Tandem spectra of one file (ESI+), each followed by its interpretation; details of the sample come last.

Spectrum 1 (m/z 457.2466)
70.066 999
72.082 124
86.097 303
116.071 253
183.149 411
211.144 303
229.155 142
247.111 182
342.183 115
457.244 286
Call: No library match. No formula scored well. Low-mass fragments fit 116.071 C5H10NO2+, 86.097 C5H12N+. Possible markers: 86.097 (leucine or isoleucine immonium). RT 1.4 min.

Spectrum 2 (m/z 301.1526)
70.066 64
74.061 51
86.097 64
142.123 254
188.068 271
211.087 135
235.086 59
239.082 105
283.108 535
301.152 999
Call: Ion formula C15H22N2NaO3+; adduct and structure open. This ion alone may not settle the call. RT 1.4 min.

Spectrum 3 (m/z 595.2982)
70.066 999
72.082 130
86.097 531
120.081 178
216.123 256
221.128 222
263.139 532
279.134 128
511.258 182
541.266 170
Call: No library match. No formula scored well. Losses from the precursor: 3 H2O to 541.266. Low-mass fragments fit 120.081 C8H10N+, 86.097 C5H12N+. Possible markers: 120.081 (phenylalanine immonium), 86.097 (leucine or isoleucine immonium). RT 1.4 min.

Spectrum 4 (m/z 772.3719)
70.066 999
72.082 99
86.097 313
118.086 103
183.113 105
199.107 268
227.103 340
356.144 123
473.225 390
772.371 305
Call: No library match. No formula scored well. Low-mass fragments fit 118.086 C5H12NO2+, 86.097 C5H12N+, 72.082 C4H10N+. Possible markers: 86.097 (leucine or isoleucine immonium). RT 1.4 min.

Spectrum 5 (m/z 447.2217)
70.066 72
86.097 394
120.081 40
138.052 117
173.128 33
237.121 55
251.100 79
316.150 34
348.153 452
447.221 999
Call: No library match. No formula scored well. Low-mass fragments fit 120.081 C8H10N+, 86.097 C5H12N+, 70.066 C4H8N+. Possible markers: 86.097 (leucine or isoleucine immonium), 70.066 (proline immonium). RT 1.4 min.

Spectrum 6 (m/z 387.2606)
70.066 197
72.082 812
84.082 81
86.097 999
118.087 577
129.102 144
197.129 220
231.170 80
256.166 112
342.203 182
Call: Ion formula probably C18H35N4O5+. Confidence 0.50. RT 1.4 min.
Annotated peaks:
70.066 C4H8N+
72.082 C4H10N+
84.082 C5H10N+
86.097 C5H12N+
118.087 C5H12NO2+
129.102 C6H13N2O+
197.129 C10H17N2O2+
231.170 C11H23N2O3+
256.166 C12H22N3O3+
342.203 C16H28N3O5+

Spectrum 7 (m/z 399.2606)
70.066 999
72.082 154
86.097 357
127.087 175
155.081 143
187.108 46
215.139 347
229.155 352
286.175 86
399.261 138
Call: Tentatively CCC(C)C(NC(=O)C1CCCN1C(=O)C(NC(=O)C(C)N)C(C)C)C(=O)O or a related isomer (C19H34N4O5, [M+H]+). Confidence 0.52. RT 1.4 min.
Chance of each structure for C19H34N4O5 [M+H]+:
CCC(C)C(NC(=O)C1CCCN1C(=O)C(NC(=O)C(C)N)C(C)C)C(=O)O (0.12)
CCC(C)C(NC(=O)C1CCCN1C(=O)C(C)NC(=O)C(N)C(C)C)C(=O)O (in silico) (0.04)
something else (0.84)
Annotated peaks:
70.066 C4H8N+
72.082 C4H10N+
86.097 C5H12N+
127.087 C6H11N2O+
155.081 C7H11N2O2+
187.108 C8H15N2O3+
215.139 C10H19N2O3+
229.155 C11H21N2O3+
399.261 C19H35N4O5+ precursor

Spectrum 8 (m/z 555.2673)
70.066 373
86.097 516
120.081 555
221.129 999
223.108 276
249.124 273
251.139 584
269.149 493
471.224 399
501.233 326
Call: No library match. Formula candidates: C25H39N4O10+ 0.14; C28H40N2NaO8+ 0.13. Low-mass fragments fit 120.081 C8H10N+, 86.097 C5H12N+, 70.066 C4H8N+. Possible markers: 120.081 (phenylalanine immonium), 86.097 (leucine or isoleucine immonium), 70.066 (proline immonium). RT 1.4 min.

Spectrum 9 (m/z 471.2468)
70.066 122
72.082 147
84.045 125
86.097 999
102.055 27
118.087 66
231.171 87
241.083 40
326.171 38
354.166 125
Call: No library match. No formula scored well. Low-mass fragments fit 118.087 C5H12NO2+, 86.097 C5H12N+, 84.045 C4H6NO+, 70.066 C4H8N+. Possible markers: 86.097 (leucine or isoleucine immonium). RT 1.5 min.

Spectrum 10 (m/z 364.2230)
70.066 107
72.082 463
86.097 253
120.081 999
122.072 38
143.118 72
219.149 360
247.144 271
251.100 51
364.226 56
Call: Tentatively Val-Phe-Val, CC(C)C(N)C(=O)NC(Cc1ccccc1)C(=O)NC(C(=O)O)C(C)C or a related isomer (C19H29N3O4, [M+H]+). Confidence 0.52. RT 1.5 min.
Chance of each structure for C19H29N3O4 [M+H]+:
Phe-Val-Val, CC(C)C(NC(=O)C(NC(=O)C(N)Cc1ccccc1)C(C)C)C(=O)O (0.30)
Val-Phe-Val, CC(C)C(N)C(=O)NC(Cc1ccccc1)C(=O)NC(C(=O)O)C(C)C (0.05)
something else (0.65)
Annotated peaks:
70.066 C4H8N+
72.082 C4H10N+
86.097 C5H12N+
120.081 C8H10N+
143.118 C7H15N2O+
219.149 C13H19N2O+
247.144 C14H19N2O2+
364.226 C19H30N3O4+ precursor

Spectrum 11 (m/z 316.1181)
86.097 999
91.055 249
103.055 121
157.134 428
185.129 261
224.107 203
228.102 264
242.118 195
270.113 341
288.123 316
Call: Ion formula probably C17H18NO5+. Confidence 0.59. RT 1.5 min.
Annotated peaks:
86.097 C5H12N+
91.055 C7H7+
103.055 C8H7+
224.107 C15H14NO+
228.102 C14H14NO2+
242.118 C15H16NO2+
270.113 C16H16NO3+
288.123 C16H18NO4+

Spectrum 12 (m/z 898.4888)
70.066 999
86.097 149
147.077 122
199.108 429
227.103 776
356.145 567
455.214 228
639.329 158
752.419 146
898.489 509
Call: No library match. No formula scored well. Low-mass fragments fit 147.077 C5H11N2O3+, 86.097 C5H12N+. RT 1.5 min.

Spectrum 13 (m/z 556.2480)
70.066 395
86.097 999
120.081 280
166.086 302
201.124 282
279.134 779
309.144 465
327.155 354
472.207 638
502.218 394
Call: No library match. Formula candidates: C29H38N3O6S+ 0.35. Losses from the precursor: 3 H2O to 502.218. Low-mass fragments fit 120.081 C8H10N+, 86.097 C5H12N+. Possible markers: 120.081 (phenylalanine immonium), 86.097 (leucine or isoleucine immonium). RT 1.5 min.

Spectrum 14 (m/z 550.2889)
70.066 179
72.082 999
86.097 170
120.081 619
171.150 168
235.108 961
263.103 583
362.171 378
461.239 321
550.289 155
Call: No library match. No formula scored well. Low-mass fragments fit 171.150 C9H19N2O+, 120.081 C8H10N+, 86.097 C5H12N+, 70.066 C4H8N+. Possible markers: 120.081 (phenylalanine immonium), 86.097 (leucine or isoleucine immonium), 70.066 (proline immonium). RT 1.5 min.

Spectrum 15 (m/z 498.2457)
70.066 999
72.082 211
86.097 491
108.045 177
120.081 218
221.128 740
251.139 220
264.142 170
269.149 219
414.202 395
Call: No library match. No formula scored well. Low-mass fragments fit 120.081 C8H10N+, 108.045 C6H6NO+, 86.097 C5H12N+. Possible markers: 120.081 (phenylalanine immonium), 86.097 (leucine or isoleucine immonium). RT 1.5 min.

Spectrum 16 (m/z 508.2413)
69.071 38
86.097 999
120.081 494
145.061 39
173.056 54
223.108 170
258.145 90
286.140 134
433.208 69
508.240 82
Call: Ion formula probably C23H34N5O8+. Confidence 0.51. RT 1.5 min.
Annotated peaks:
86.097 C5H12N+
120.081 C8H10N+
173.056 C6H9N2O4+
223.108 C11H15N2O3+
258.145 C11H20N3O4+
286.140 C12H20N3O5+
433.208 C21H29N4O6+
508.240 C23H34N5O8+ precursor

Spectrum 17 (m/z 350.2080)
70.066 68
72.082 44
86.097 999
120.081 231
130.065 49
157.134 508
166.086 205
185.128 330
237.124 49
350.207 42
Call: Likely Ile-Ala-Phe, CCC(C)C(N)C(=O)NC(C)C(=O)NC(Cc1ccccc1)C(=O)O or a close isomer (C18H27N3O4, [M+H]+). Confidence 0.73. RT 1.5 min.
Chance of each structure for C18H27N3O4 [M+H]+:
Ile-Ala-Phe, CCC(C)C(N)C(=O)NC(C)C(=O)NC(Cc1ccccc1)C(=O)O (0.73)
Leu-Ala-Phe, CC(C)CC(N)C(=O)NC(C)C(=O)NC(Cc1ccccc1)C(=O)O (0.06)
something else (0.21)
Annotated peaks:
70.066 C4H8N+
72.082 C4H10N+
86.097 C5H12N+
120.081 C8H10N+
130.065 C9H8N+
157.134 C8H17N2O+
166.086 C9H12NO2+
185.128 C9H17N2O2+
237.124 C12H17N2O3+
350.207 C18H28N3O4+ precursor

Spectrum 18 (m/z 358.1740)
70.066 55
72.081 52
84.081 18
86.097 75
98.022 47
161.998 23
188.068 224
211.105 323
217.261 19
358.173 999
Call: Tentatively Gly-Leu-Phe, CC(C)CC(NC(=O)CN)C(=O)NC(Cc1ccccc1)C(=O)O or a related isomer (C17H25N3O4, [M+Na]+). This ion alone may not settle the call. Confidence 0.52. RT 1.5 min.
Annotated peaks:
70.066 C4H8N+
72.081 C4H10N+
84.081 C5H10N+
86.097 C5H12N+
98.022 C2H5NNaO2+
188.068 C9H11NNaO2+
211.105 C8H16N2NaO3+
358.173 C17H25N3NaO4+ precursor

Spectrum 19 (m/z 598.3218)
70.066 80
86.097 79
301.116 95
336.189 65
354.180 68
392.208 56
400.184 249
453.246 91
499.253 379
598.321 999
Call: Ion formula probably C29H45N5NaO7+. Confidence 0.51. RT 1.5 min.
Annotated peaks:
70.066 C4H8N+
86.097 C5H12N+
301.116 C14H18N2NaO4+
354.180 C18H25N3NaO3+
453.246 C23H34N4NaO4+
499.253 C24H36N4NaO6+
598.321 C29H45N5NaO7+ precursor

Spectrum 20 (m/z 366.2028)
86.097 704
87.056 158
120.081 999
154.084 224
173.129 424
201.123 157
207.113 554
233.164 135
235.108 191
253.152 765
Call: Tentatively Leu-Ser-Phe, CC(C)CC(N)C(=O)NC(CO)C(=O)NC(Cc1ccccc1)C(=O)O or a related isomer (C18H27N3O5, [M+H]+). Confidence 0.52. RT 1.5 min.
Annotated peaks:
86.097 C5H12N+
87.056 C3H7N2O+
120.081 C8H10N+
173.129 C8H17N2O2+
201.123 C9H17N2O3+
207.113 C11H15N2O2+
233.164 C14H21N2O+
235.108 C12H15N2O3+

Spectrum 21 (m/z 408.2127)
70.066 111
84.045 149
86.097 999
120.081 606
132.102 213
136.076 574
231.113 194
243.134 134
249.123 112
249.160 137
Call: Ion C20H30N3O6+, likely [M+H]+ of C20H29N3O6; structure open. Likely class: Polypeptides. Confidence 0.98. RT 1.5 min.
Chance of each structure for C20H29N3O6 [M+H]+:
Glu-Leu-Phe, CC(C)CC(NC(=O)C(N)CCC(=O)O)C(=O)NC(Cc1ccccc1)C(=O)O (0.08)
Glu-Ile-Phe, CCC(C)C(NC(=O)C(N)CCC(=O)O)C(=O)NC(Cc1ccccc1)C(=O)O (0.03)
something else (0.89)
Annotated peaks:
70.066 C4H8N+
84.045 C4H6NO+
86.097 C5H12N+
120.081 C8H10N+
132.102 C6H14NO2+
136.076 C8H10NO+
231.113 C13H15N2O2+
243.134 C11H19N2O4+
249.123 C13H17N2O3+
249.160 C14H21N2O2+

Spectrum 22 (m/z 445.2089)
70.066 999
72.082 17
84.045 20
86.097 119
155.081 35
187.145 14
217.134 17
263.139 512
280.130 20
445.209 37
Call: Ion C22H29N4O6+, likely [M+H]+ of C22H28N4O6; structure open. Confidence 0.88. RT 1.6 min.
Chance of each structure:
CC(NC(=O)C1CCC(=O)N1)C(=O)N1CCCC1C(=O)NC(Cc1ccccc1)C(=O)O as [M+H]+ (in silico) (0.12)
CC(NC(=O)C(N)CCC(=O)O)C(=O)N1CCCC1C(=O)NC(Cc1ccccc1)C(=O)O as [M+H-H2O]+ (in silico) (0.03)
something else (0.85)
Annotated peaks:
70.066 C4H8N+
86.097 C5H12N+
263.139 C14H19N2O3+
445.209 C22H29N4O6+ precursor

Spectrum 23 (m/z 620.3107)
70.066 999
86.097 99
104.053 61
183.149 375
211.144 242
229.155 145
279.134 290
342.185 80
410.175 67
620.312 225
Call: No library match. No formula scored well. Low-mass fragments fit 86.097 C5H12N+. RT 1.6 min.

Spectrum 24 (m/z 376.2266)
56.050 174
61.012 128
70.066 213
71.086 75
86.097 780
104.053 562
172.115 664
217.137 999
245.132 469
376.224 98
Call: Ion C17H34N3O4S+, likely [M+H]+ of C17H33N3O4S; structure open. This ion alone may not settle the call. Confidence 0.73. RT 1.6 min.
Annotated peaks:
56.050 C3H6N+
61.012 C2H5S+
70.066 C4H8N+
71.086 C5H11+
86.097 C5H12N+
104.053 C4H10NS+
172.115 C9H18NS+
217.137 C10H21N2OS+
245.132 C11H21N2O2S+
376.224 C17H34N3O4S+ precursor

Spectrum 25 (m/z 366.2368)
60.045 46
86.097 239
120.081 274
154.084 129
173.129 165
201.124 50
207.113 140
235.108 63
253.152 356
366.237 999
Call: Ion C17H33N3NaO4+, likely [M+Na]+ of C17H33N3O4; structure open. Confidence 0.77. RT 1.6 min.
Annotated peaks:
60.045 C2H6NO+
86.097 C5H12N+
120.081 C8H10N+
154.084 C6H13NNaO2+
173.129 C8H17N2O2+
201.124 C9H17N2O3+
253.152 C11H22N2NaO3+
366.237 C17H33N3NaO4+ precursor

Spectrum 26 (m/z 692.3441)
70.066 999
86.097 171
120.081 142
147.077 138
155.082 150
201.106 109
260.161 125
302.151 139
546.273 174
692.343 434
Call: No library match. No formula scored well. Low-mass fragments fit 155.082 C7H11N2O2+, 147.077 C5H11N2O3+, 120.081 C8H10N+, 86.097 C5H12N+. Possible markers: 86.097 (leucine or isoleucine immonium). RT 1.6 min.

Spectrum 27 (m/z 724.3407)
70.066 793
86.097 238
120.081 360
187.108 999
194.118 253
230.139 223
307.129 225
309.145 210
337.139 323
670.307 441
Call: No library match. No formula scored well. Low-mass fragments fit 120.081 C8H10N+, 86.097 C5H12N+. Possible markers: 120.081 (phenylalanine immonium), 86.097 (leucine or isoleucine immonium). RT 1.6 min.

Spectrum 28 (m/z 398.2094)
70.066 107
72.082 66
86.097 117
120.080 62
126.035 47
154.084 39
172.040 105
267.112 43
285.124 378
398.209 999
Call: Ion C17H33N3NaO4S+, likely [M+Na]+ of C17H33N3O4S; structure open. Confidence 0.77. RT 1.6 min.
Annotated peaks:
70.066 C4H8N+
72.082 C4H10N+
86.097 C5H12N+
120.080 C8H10N+
126.035 C4H9NNaS+
154.084 C6H13NNaO2+
285.124 C11H22N2NaO3S+
398.209 C17H33N3NaO4S+ precursor

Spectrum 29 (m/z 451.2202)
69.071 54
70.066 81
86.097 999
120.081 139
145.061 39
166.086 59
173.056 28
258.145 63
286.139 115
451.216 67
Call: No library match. No formula scored well. Low-mass fragments fit 120.081 C8H10N+, 86.097 C5H12N+, 70.066 C4H8N+. Possible markers: 86.097 (leucine or isoleucine immonium). RT 1.6 min.

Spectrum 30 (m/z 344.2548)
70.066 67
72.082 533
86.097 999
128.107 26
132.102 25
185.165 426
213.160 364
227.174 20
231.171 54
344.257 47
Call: Tentatively Val-Leu-Ile, CCC(C)C(NC(=O)C(CC(C)C)NC(=O)C(N)C(C)C)C(=O)O or a related isomer (C17H33N3O4, [M+H]+). Likely class: Polypeptides. Confidence 0.52. RT 1.6 min.
Chance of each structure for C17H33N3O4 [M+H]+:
Val-Ile-Ile, CCC(C)C(NC(=O)C(NC(=O)C(N)C(C)C)C(C)CC)C(=O)O (0.06)
Val-Ile-Leu, CCC(C)C(NC(=O)C(N)C(C)C)C(=O)NC(CC(C)C)C(=O)O (0.04)
Val-Leu-Ile, CCC(C)C(NC(=O)C(CC(C)C)NC(=O)C(N)C(C)C)C(=O)O (0.03)
something else (0.87)
Annotated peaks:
70.066 C4H8N+
72.082 C4H10N+
86.097 C5H12N+
185.165 C10H21N2O+
213.160 C11H21N2O2+
231.171 C11H23N2O3+
344.257 C17H34N3O4+ precursor

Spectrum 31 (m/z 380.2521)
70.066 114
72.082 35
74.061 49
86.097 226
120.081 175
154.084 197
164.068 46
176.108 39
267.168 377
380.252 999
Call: Tentatively Leu-Leu-Ile, CCC(C)C(NC(=O)C(CC(C)C)NC(=O)C(N)CC(C)C)C(=O)O or a related isomer (C18H35N3O4, [M+Na]+). This ion alone may not settle the call. Confidence 0.51. RT 1.6 min.
Annotated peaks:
70.066 C4H8N+
72.082 C4H10N+
74.061 C3H8NO+
86.097 C5H12N+
120.081 C8H10N+
154.084 C6H13NNaO2+
164.068 C7H11NNaO2+
176.108 C11H14NO+
267.168 C12H24N2NaO3+
380.252 C18H35N3NaO4+ precursor

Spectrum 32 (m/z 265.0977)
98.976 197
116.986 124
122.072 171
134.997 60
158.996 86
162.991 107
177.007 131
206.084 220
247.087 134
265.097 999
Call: Ion C16H13N2O2+, likely [M+H]+ of C16H12N2O2; structure open. RT 1.6 min.

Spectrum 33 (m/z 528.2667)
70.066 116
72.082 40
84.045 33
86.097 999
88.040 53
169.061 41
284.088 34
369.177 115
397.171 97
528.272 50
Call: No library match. No formula scored well. Low-mass fragments fit 88.040 C3H6NO2+, 86.097 C5H12N+. Possible markers: 86.097 (leucine or isoleucine immonium). RT 1.6 min.

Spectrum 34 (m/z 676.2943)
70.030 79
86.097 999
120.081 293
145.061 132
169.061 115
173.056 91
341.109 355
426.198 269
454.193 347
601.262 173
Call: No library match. No formula scored well. Losses from the precursor: C2H5NO2 to 601.262. Low-mass fragments fit 173.056 C6H9N2O4+, 169.061 C7H9N2O3+, 145.061 C5H9N2O3+, 120.081 C8H10N+, 86.097 C5H12N+. Possible markers: 120.081 (phenylalanine immonium), 86.097 (leucine or isoleucine immonium). RT 1.6 min.

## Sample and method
Species: Solanum tuberosum
Acquired on: Orbitrap
Study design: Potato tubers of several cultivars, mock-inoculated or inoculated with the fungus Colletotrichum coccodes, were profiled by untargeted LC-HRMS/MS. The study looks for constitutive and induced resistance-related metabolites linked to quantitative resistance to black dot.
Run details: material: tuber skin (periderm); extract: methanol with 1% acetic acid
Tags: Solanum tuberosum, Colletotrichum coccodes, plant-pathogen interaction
